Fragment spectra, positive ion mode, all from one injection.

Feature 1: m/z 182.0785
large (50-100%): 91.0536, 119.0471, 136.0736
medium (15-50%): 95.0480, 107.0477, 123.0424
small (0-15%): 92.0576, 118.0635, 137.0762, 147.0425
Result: By mass alone: 118.0635 C8H8N+, 107.0477 C7H7O+, 95.0480 C6H7O+. No confident formula. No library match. RT = 0.3 min

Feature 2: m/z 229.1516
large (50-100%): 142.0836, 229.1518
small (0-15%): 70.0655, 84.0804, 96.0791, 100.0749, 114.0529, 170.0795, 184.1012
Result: By mass alone: 114.0529 C5H8NO2+, 96.0791 C6H10N+. No confident formula. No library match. RT = 0.3 min

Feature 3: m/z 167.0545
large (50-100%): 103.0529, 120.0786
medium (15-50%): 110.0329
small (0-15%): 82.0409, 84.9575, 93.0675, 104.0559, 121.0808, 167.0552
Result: The ion is C6H7N4O2+. Some main peaks are unassigned, so the spectrum may be mixed. RT = 0.5 min

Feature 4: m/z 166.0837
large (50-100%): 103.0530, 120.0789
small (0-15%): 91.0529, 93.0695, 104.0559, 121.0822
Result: By mass alone: 120.0789 C8H10N+, 103.0530 C8H7+, 91.0529 C7H7+. Possible markers: 120.0789 (phenylalanine immonium). No confident formula. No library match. RT = 0.5 min

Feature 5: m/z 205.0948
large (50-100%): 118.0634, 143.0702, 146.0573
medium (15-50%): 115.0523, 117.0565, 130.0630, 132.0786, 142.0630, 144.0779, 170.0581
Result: Losses from the precursor: C2H5NO2 to 130.0630. Likely Tryptophan, NC(Cc1c[nH]c2ccccc12)C(=O)O (C11H12N2O2, [M+H]+). Class: Indoles and derivatives. Estimated probability 0.72. RT = 0.9 min.
Structure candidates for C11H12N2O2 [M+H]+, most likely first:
72% Tryptophan, NC(Cc1c[nH]c2ccccc12)C(=O)O
28% other

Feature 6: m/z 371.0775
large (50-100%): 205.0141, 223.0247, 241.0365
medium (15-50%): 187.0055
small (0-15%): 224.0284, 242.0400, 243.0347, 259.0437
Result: Likely metal adduct ion. A better scan would help confirm this. Estimated probability 0.73. RT = 2.8 min

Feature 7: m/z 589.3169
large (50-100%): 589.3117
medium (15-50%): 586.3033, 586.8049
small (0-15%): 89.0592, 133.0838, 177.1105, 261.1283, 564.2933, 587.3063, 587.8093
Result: By mass alone: 89.0592 C4H9O2+. No confident formula. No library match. RT = 3.7 min

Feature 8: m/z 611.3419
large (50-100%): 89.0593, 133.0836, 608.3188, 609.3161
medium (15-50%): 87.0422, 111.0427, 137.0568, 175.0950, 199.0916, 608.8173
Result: Tentative composition C33H47N4O7+. A better scan would help confirm this. RT = 3.8 min

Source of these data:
Sample origin: Homo sapiens
Instrument: impact
Material: feces
Clinical group: Crohn's disease
Treatment: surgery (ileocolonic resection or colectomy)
Project: SEED Grants - IBD Fecal
MassIVE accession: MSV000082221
